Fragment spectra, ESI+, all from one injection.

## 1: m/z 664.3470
strong (>30%): 361.273 [C23H37O3+]
medium (5-30%): 133.100 [C10H13+] 152.071 [C8H10NO2+] 188.090 [C8H14NO4+] 203.180 [C15H23+] 220.036 [C7H11NO5P+] 268.062 286.066 [C8H17NO8P+] 304.076 362.277 363.279 622.028
weak (<5%): 95.085 119.086 124.078 129.058 135.042 135.117 145.101 147.117 171.121 189.099 206.097 269.225 308.049 326.057 580.300
ID: C31H55NO12P+; most likely C31H54NO12P as [M+H]+. No structure assigned. It comes off at 6.6 min.
Ranked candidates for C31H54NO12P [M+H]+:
0.15 CCCCCC=CCC=CCC=CCC=CCCCC(=O)OC(CO)COP(=O)(O)OCCNCC1(O)OCC(O)C(O)C1O (in silico)
0.06 CCCCCC=CCC=CCC=CCC=CCCCC(=O)OCC(O)COP(=O)(O)OCCNCC1(O)OCC(O)C(O)C1O (in silico)
0.79 none of these

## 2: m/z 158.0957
strong (>30%): 143.072 [C10H9N+•]
medium (5-30%): 115.055 116.058 117.058 142.064 [C10H8N+ (loss of CH4)] 142.984 144.076 156.075 158.096 [C11H12N+ precursor]
ID: C11H12N+; most likely C11H11N as [M+H]+. No structure assigned. This scan alone may not settle the call. It comes off at 2.0 min.
Ranked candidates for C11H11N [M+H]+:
0.24 2,6-Dimethylquinoline, Cc1ccc2nc(C)ccc2c1
0.76 none of these

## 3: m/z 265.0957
strong (>30%): 206.083 [C14H10N2+•] 247.087 [C16H11N2O+ (loss of H2O)] 265.097 [C16H13N2O2+ precursor]
medium (5-30%): 167.058 185.070 [C11H9N2O+ (loss of C5H4O)] 207.089 208.095 219.090 [C15H11N2+ (loss of CH2O2)] 235.085 [C15H11N2O+ (loss of CH2O)] 248.092
weak (<5%): 205.076 [C14H9N2+ (loss of C2H4O2)] 206.046 209.110
ID: Likely Perlolyrine, OCc1ccc(-c2nccc3c2[nH]c2ccccc23)o1 (C16H12N2O2, [M+H]+). It comes off at 3.9 min.
Ranked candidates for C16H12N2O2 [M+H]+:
0.74 Perlolyrine, OCc1ccc(-c2nccc3c2[nH]c2ccccc23)o1
0.26 none of these

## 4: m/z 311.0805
strong (>30%): 108.045 [C6H6NO+] 156.011 [C6H6NO2S+ (piece *S(=O)(=O)c1ccc(N)cc1)] 156.077 [C6H10N3O2+ (piece *Nc1cc(OC)nc(OC)n1)]
medium (5-30%): 92.049 [C6H6N+ (piece *c1ccc(N)cc1)] 154.058 155.066 157.078 173.057 [C9H7N3O+•] 230.076 245.104 [C12H13N4O2+ (loss of H2O2S)] 311.082 [C12H15N4O4S+ precursor]
ID: Likely Sulfadimethoxine, COc1cc(NS(=O)(=O)c2ccc(N)cc2)nc(OC)n1 (C12H14N4O4S, [M+H]+). Class: Benzene and substituted derivatives. It comes off at 4.4 min.
Ranked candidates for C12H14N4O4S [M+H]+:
0.78 Sulfadimethoxine, COc1cc(NS(=O)(=O)c2ccc(N)cc2)nc(OC)n1
0.09 sulphamoprine, COc1cc(OC)nc(NS(=O)(=O)c2ccc(N)cc2)n1
0.05 Sulfadoxine, COc1ncnc(NS(=O)(=O)c2ccc(N)cc2)c1OC
0.08 none of these

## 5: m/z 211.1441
strong (>30%): 148.111 [C10H14N+ (loss of CH5NO2)]
medium (5-30%): 94.066 120.081 132.079 133.087 149.114 175.121 [C11H15N2+ (loss of 2 H2O)]
weak (<5%): 82.066 118.064 146.093 147.102 174.986 176.981
ID: Composition C11H19N2O2+; not identified further. This scan alone may not settle the call. It comes off at 1.0 min.

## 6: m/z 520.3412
strong (>30%): 146.980 184.072 [C5H15NO4P+] 313.274 [C19H37O3+] 459.246
medium (5-30%): 86.097 104.106 [C5H14NO+] 125.000 [C2H6O4P+] 185.075 257.246 [C16H33O2+] 314.279 460.251 518.322 520.338 [C26H51NO7P+ precursor]
weak (<5%): 164.990 239.240 337.272 339.292 461.251 502.333
ID: A weak lead: LPC 18:2, C26H50NO7P, [M+H]+. It comes off at 6.9 min.

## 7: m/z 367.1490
strong (>30%): 144.079 146.059 [C9H8NO+] 188.070 [C11H10NO2+] 222.087 [C12H14O4+•] 229.097 [C13H13N2O2+]
medium (5-30%): 130.064 [C9H8N+] 132.080 [C9H10N+] 134.059 [C8H8NO+] 145.080 156.081 [C11H10N+] 168.079 [C12H10N+] 183.088 189.073 202.084 [C12H12NO2+] 203.051 204.078 [C12H12O3+•] 218.061 223.088 242.086 258.105 276.122 [C15H18NO4+ (loss of C2H5NO3)] 287.091 [C16H15O5+ (loss of CH8N2O2)] 303.131 [C16H19N2O4+ (loss of CH2O2 + H2O)] 314.099 [C17H16NO5+ (loss of 2 H2O + NH3)] 332.114 333.115 348.121 349.131
ID: Tentatively 1-beta-D-Glucopyranosyl-L-tryptophan, NC(Cc1cn(C2OC(CO)C(O)C(O)C2O)c2ccccc12)C(=O)O (C17H22N2O7, [M+H]+). It comes off at 0.9 min.
Ranked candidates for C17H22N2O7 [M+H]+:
0.68 1-beta-D-Glucopyranosyl-L-tryptophan, NC(Cc1cn(C2OC(CO)C(O)C(O)C2O)c2ccccc12)C(=O)O
0.09 Tryptophan 2-C-mannoside, NC(Cc1c(C2OC(CO)C(O)C(O)C2O)[nH]c2ccccc12)C(=O)O
0.23 none of these

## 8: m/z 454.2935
strong (>30%): 313.274 [C19H37O3+] 314.276
medium (5-30%): 282.275
weak (<5%): 173.017
ID: Composition C21H45NO7P+; not identified further. This scan alone may not settle the call. It comes off at 7.0 min.

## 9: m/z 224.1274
strong (>30%): 103.054 [C8H7+] 121.065 [C8H9O+]
medium (5-30%): 91.055 93.068 105.046 134.058 140.079
weak (<5%): 104.057 122.068 161.106 174.984
ID: Tentative composition C12H18NO3+. This spectrum alone may not be enough to confirm it. It comes off at 1.0 min.

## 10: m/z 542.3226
strong (>30%): 184.073
medium (5-30%): 146.980 [C2H5NaO4P+] 337.274 [C21H37O3+] 483.245 [C23H41NaO7P+ (loss of C3H9N)] 484.254 542.324 [C26H50NNaO7P+ precursor]
weak (<5%): 86.096 104.106 125.000 185.077 240.099 338.275
ID: Tentative composition C26H50NNaO7P+. Class: Glycerophospholipids. It comes off at 6.7 min.

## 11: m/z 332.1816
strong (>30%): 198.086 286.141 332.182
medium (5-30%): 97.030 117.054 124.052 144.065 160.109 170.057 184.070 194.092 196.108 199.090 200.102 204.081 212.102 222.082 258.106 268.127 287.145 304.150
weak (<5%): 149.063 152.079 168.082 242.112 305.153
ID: Losses from the precursor: C2H4 to 304.150. Small ions: 144.065 C6H10NO3+, 117.054 C5H9O3+. Ranked ion formulas (unconfirmed): C14H26N3O6+ (85% of fragment height). It comes off at 1.5 min.

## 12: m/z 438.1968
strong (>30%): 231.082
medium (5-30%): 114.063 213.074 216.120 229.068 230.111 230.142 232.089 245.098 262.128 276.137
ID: Tentative composition C18H32NO11+. This scan alone may not settle the call. It comes off at 0.5 min.

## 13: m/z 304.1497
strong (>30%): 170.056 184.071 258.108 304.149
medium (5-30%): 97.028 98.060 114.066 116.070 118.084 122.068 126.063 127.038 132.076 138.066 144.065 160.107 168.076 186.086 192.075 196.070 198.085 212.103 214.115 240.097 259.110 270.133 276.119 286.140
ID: Losses from the precursor: C2H4 to 276.119, C2H6O to 258.108. Small ions: 160.107 C6H14N3O2+, 144.065 C6H10NO3+, 116.070 C5H10NO2+. It comes off at 0.4 min.

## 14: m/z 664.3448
strong (>30%): 361.274 [C23H37O3+]
medium (5-30%): 133.101 [C10H13+] 188.087 203.177 220.035 [C7H11NO5P+] 268.055 362.275 622.027
weak (<5%): 119.086 [C9H11+] 129.055 152.068 157.101 [C12H13+] 269.226 326.059
ID: C31H55NO12P+; most likely C31H54NO12P as [M+H]+. No structure assigned. It comes off at 6.6 min.
Ranked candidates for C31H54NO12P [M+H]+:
0.15 CCCCCC=CCC=CCC=CCC=CCCCC(=O)OC(CO)COP(=O)(O)OCCNCC1(O)OCC(O)C(O)C1O (in silico)
0.06 CCCCCC=CCC=CCC=CCC=CCCCC(=O)OCC(O)COP(=O)(O)OCCNCC1(O)OCC(O)C(O)C1O (in silico)
0.79 none of these

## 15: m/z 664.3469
strong (>30%): 188.091 [C8H14NO4+] 361.273 [C23H37O3+] 580.302 [C30H47NO8P+ (loss of CH8O4)]
medium (5-30%): 122.059 [C7H8NO+] 140.069 152.070 [C8H10NO2+] 170.081 [C8H12NO3+] 189.094 203.178 [C15H23+] 206.102 [C8H16NO5+] 220.034 276.064 [C17H10NO3+] 294.073 [C10H17NO7P+] 362.275 457.236 [C23H38O7P+] 562.295 563.299 581.304 610.310 [C31H49NO9P+ (loss of 3 H2O)] 622.032 628.323 [C31H51NO10P+ (loss of 2 H2O)]
weak (<5%): 106.064 [C7H8N+] 121.100 [C9H13+] 269.227 592.303 [C31H47NO8P+ (loss of H8O4)] 611.321 629.336 662.329
ID: C31H55NO12P+; most likely C31H54NO12P as [M+H]+. No structure assigned. It comes off at 6.7 min.
Ranked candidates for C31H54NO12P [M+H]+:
0.13 CCCCCC=CCC=CCC=CCC=CCCCC(=O)OC(CO)COP(=O)(O)OCCNCC1(O)OCC(O)C(O)C1O (in silico)
0.06 CCCCCC=CCC=CCC=CCC=CCCCC(=O)OCC(O)COP(=O)(O)OCCNCC1(O)OCC(O)C(O)C1O (in silico)
0.81 none of these

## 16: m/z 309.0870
strong (>30%): 263.081 [C16H11N2O2+ (loss of CH2O2)]
medium (5-30%): 205.078 206.083 [C14H10N2+•] 207.088 234.079 235.086 [C15H11N2O+ (loss of C2H2O3)] 264.084 281.095 309.086 [C17H13N2O4+ precursor]
weak (<5%): 180.082 217.075 221.068 232.066 265.085 282.096
ID: Likely Flazin, O=C(O)c1cc2c([nH]c3ccccc32)c(-c2ccc(CO)o2)n1 (C17H12N2O4, [M+H]+). It comes off at 4.6 min.
Ranked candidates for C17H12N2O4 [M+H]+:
0.81 Flazin, O=C(O)c1cc2c([nH]c3ccccc32)c(-c2ccc(CO)o2)n1
0.19 none of these

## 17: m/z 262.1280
strong (>30%): 137.045 [C4H9O5+] 216.123 [C10H18NO4+ (loss of CH2O2)]
medium (5-30%): 97.028 [C5H5O2+] 112.039 [C5H6NO2+] 114.090 118.086 [C5H12NO2+] 127.038 [C6H7O3+] 130.048 130.090 143.057 146.092 150.091 [C9H12NO+] 154.086 [C8H12NO2+] 156.064 [C7H10NO3+] 161.067 180.104 198.111 [C10H16NO3+ (loss of CH2O2 + H2O)] 244.120 262.125 [C11H20NO6+ precursor]
weak (<5%): 82.066 [C5H8N+] 84.045 84.081 [C5H10N+] 85.029 144.062 156.101 [C8H14NO2+] 170.079 174.083 196.098
ID: Composition C11H20NO6+; not identified further. This scan alone may not settle the call. It comes off at 0.3 min.

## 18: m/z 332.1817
strong (>30%): 144.064 [C6H10NO3+] 198.087 [C8H12N3O3+] 212.104 [C11H16O4+•] 286.137 [C12H20N3O5+ (loss of C2H6O)] 304.149 [C12H22N3O6+ (loss of C2H4)] 332.181 [C14H26N3O6+ precursor]
medium (5-30%): 97.029 [C5H5O2+] 99.045 114.066 [C4H8N3O+] 118.086 [C5H12NO2+] 122.070 127.038 [C6H7O3+] 152.041 152.081 [C7H10N3O+] 155.069 [C8H11O3+] 160.105 170.055 [C6H8N3O3+] 173.081 [C8H13O4+] 194.087 196.107 [C9H14N3O2+] 200.105 [C13H14NO+] 213.105 229.109 240.093 258.109 [C12H18O6+•] 268.128 [C12H18N3O4+ (loss of C2H8O2)] 276.118 [C10H18N3O6+ (loss of C4H8)] 287.138
ID: Tentative composition C14H26N3O6+. It comes off at 0.8 min.

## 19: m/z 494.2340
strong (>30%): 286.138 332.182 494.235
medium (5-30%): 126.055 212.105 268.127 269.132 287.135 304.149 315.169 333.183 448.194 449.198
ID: Small ions: 126.055 C6H8NO2+. Ranked ion formulas (unconfirmed): C23H37NNaO9+ (100% of fragment height). It comes off at 1.1 min.

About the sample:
Source given for the study: food metagenome
Mass spectrometer: maXis
Material: food and beverage
Method: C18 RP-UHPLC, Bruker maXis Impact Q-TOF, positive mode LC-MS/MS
Extract: ethanol
Project: Global Foodomics dataset 3500
Repository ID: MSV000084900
